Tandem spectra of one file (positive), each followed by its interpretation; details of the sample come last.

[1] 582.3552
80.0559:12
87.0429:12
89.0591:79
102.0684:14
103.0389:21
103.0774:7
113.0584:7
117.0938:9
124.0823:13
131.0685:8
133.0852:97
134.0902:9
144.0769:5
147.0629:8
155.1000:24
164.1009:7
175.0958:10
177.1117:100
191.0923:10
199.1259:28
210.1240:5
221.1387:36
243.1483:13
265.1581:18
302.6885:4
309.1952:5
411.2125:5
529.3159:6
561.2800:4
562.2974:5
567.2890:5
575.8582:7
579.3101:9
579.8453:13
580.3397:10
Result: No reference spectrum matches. Formula: undetermined. Small ions: 144.0769 C5H10N3O2+, 103.0389 C4H7O3+. Eluted at 3.7 min.

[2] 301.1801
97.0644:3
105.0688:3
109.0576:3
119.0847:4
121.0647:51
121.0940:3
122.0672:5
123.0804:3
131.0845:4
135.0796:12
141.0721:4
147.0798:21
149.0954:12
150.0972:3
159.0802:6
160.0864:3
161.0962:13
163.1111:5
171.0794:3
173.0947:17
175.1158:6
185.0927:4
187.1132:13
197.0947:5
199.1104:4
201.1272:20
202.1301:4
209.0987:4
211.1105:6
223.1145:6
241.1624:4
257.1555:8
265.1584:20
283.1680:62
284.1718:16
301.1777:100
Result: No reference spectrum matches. Formula: undetermined. Precursor loses 2 H2O to 265.1584. Small ions: 121.0647 C8H9O+. Eluted at 3.6 min.

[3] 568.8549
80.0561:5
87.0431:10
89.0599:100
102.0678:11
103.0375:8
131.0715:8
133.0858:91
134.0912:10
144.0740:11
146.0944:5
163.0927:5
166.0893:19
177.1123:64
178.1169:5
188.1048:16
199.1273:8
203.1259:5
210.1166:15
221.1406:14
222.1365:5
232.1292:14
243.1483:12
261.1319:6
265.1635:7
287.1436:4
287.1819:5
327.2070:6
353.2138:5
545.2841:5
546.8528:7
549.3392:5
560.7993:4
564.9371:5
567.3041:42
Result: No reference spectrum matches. Formula: undetermined. Small ions: 133.0858 C6H13O3+, 89.0599 C4H9O2+. Commonly read as 133.0858 (polyethylene glycol unit), 89.0599 (polyethylene glycol unit), though other structures fit. Eluted at 3.6 min.

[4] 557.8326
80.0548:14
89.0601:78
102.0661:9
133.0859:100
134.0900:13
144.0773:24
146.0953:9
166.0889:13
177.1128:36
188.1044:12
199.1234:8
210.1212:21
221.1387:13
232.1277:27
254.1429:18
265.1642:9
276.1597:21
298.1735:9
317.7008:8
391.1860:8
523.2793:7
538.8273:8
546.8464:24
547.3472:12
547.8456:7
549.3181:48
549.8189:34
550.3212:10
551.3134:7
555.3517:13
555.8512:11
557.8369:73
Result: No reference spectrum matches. Formula: undetermined. Small ions: 133.0859 C6H13O3+, 102.0661 C3H8N3O+, 89.0601 C4H9O2+. Commonly read as 133.0859 (polyethylene glycol unit), 89.0601 (polyethylene glycol unit), though other structures fit. Eluted at 3.6 min.

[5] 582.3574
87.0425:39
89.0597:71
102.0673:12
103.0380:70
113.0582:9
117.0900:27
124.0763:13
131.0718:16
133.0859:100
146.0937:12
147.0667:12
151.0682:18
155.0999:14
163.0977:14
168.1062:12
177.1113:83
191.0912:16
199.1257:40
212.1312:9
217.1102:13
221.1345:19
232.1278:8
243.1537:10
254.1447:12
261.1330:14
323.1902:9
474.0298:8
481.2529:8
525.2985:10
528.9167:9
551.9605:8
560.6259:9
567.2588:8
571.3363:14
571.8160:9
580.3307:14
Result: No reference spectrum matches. Formula: undetermined. Small ions: 163.0977 C8H11N4+, 147.0667 C7H7N4+, 133.0859 C6H13O3+, 89.0597 C4H9O2+. Commonly read as 133.0859 (polyethylene glycol unit), 89.0597 (polyethylene glycol unit), though other structures fit. Eluted at 3.7 min.

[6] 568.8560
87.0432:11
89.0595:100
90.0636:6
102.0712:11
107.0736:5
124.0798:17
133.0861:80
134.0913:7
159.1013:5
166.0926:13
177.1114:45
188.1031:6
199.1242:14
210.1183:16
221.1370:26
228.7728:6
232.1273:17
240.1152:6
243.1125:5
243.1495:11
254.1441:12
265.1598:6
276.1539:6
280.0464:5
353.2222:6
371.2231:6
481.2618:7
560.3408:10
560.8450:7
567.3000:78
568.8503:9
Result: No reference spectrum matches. Formula: undetermined. Small ions: 159.1013 C8H15O3+, 133.0861 C6H13O3+, 89.0595 C4H9O2+. Commonly read as 133.0861 (polyethylene glycol unit), 89.0595 (polyethylene glycol unit), though other structures fit. Eluted at 3.6 min.

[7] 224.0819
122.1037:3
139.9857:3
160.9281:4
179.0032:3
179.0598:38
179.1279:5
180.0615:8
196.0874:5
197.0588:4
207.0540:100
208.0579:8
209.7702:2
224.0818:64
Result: The ion is C13H10N3O+. A better scan would help confirm this. Eluted at 3.6 min.

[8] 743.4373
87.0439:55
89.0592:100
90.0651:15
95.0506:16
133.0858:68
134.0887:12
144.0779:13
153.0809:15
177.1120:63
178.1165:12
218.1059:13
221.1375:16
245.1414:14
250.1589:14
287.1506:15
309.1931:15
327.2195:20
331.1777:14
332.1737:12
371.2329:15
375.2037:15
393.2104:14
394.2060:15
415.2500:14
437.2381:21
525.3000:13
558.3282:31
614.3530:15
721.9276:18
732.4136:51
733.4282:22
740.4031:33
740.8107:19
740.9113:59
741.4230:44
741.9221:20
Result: Tentative composition C42H63O11+. Eluted at 3.6 min.

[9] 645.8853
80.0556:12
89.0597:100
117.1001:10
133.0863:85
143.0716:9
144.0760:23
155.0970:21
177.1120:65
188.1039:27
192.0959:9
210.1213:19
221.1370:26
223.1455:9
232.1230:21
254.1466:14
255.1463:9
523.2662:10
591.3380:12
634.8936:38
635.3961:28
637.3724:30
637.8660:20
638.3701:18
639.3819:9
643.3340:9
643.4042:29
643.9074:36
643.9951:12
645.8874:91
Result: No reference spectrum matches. Formula: undetermined. Small ions: 133.0863 C6H13O3+, 89.0597 C4H9O2+. Commonly read as 133.0863 (polyethylene glycol unit), 89.0597 (polyethylene glycol unit), though other structures fit. Eluted at 3.7 min.

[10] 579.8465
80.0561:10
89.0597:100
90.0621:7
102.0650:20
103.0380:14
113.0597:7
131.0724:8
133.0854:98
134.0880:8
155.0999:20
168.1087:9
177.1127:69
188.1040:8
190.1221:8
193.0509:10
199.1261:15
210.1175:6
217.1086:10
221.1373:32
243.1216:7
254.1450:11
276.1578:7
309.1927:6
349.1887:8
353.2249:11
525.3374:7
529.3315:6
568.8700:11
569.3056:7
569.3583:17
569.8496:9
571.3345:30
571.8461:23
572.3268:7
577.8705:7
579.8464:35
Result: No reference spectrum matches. Formula: undetermined. Small ions: 133.0854 C6H13O3+, 113.0597 C6H9O2+, 89.0597 C4H9O2+. Commonly read as 133.0854 (polyethylene glycol unit), 89.0597 (polyethylene glycol unit), though other structures fit. Eluted at 3.6 min.

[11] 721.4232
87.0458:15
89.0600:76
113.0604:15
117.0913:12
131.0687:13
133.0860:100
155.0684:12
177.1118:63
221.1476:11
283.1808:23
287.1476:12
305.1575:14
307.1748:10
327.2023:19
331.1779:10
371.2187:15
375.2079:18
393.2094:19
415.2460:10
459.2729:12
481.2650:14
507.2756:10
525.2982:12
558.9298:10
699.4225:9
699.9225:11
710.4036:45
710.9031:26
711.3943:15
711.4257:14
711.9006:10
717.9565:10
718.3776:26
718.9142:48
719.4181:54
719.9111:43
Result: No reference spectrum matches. Formula: undetermined. Small ions: 133.0860 C6H13O3+, 117.0913 C6H13O2+, 89.0600 C4H9O2+. Commonly read as 133.0860 (polyethylene glycol unit), 89.0600 (polyethylene glycol unit), though other structures fit. Eluted at 3.6 min.

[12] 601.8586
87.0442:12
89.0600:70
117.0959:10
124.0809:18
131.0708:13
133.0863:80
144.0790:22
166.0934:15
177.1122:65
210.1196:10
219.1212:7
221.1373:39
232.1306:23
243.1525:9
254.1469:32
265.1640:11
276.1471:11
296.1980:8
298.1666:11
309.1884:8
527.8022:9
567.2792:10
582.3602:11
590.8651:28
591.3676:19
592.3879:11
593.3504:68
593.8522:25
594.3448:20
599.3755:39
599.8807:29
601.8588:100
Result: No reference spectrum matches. Formula: undetermined. Small ions: 133.0863 C6H13O3+, 131.0708 C6H11O3+, 89.0600 C4H9O2+, 87.0442 C4H7O2+. Commonly read as 133.0863 (polyethylene glycol unit), 89.0600 (polyethylene glycol unit), though other structures fit. Eluted at 3.6 min.

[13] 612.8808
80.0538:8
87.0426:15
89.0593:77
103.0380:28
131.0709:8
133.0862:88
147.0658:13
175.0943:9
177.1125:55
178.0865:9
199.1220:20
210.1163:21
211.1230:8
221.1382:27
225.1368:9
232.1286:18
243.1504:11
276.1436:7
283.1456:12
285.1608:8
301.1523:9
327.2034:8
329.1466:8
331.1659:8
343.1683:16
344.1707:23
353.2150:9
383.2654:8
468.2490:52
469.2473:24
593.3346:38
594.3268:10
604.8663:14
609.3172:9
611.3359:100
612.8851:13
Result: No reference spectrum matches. Formula: undetermined. Small ions: 133.0862 C6H13O3+, 89.0593 C4H9O2+. Commonly read as 133.0862 (polyethylene glycol unit), 89.0593 (polyethylene glycol unit), though other structures fit. Eluted at 3.7 min.

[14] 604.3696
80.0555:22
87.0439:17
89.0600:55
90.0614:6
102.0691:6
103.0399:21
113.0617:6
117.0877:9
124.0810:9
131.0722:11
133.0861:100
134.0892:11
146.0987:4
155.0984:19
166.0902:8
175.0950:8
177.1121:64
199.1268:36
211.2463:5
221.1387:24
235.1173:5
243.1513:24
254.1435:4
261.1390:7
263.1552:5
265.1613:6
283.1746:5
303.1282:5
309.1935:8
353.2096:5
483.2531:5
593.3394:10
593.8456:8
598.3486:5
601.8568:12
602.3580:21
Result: The ion is C30H54NO11+. A better scan would help confirm this. Eluted at 3.7 min.
Peak assignments: 87.0439 C4H7O2+; 89.0600 C4H9O2+; 103.0399 C4H7O3+; 131.0722 C9H9N+•; 133.0861 C6H13O3+; 177.1121 C8H17O4+; 221.1387 C10H21O5+; 235.1173 C10H19O6+; 283.1746 C12H27O7+; 303.1282 C10H23O10+

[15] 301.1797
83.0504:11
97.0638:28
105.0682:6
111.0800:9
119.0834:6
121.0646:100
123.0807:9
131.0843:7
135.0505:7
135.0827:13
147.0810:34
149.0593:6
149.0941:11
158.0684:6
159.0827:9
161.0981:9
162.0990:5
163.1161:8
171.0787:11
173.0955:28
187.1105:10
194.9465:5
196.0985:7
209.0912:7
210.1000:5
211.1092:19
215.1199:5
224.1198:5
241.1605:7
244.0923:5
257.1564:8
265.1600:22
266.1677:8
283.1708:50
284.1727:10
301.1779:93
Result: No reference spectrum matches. Formula: undetermined. Small ions: 123.0807 C8H11O+, 121.0646 C8H9O+, 111.0800 C7H11O+. Eluted at 3.6 min.

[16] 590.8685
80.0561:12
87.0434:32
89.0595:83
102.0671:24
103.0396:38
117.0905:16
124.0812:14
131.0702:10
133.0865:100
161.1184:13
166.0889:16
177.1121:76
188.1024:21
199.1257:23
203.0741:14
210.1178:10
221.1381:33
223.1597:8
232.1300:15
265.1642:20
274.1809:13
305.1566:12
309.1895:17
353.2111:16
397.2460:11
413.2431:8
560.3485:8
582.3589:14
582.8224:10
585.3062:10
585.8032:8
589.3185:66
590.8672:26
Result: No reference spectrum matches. Formula: undetermined. Small ions: 131.0702 C6H11O3+, 117.0905 C6H13O2+, 89.0595 C4H9O2+. Commonly read as 89.0595 (polyethylene glycol unit), though other structures fit. Eluted at 3.7 min.

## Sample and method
Organism: Homo sapiens
Mass spectrometer: maXis impact HD
This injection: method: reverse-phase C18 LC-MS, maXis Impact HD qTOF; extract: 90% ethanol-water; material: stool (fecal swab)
Dataset: American Gut Phase 1 - Metabolomics
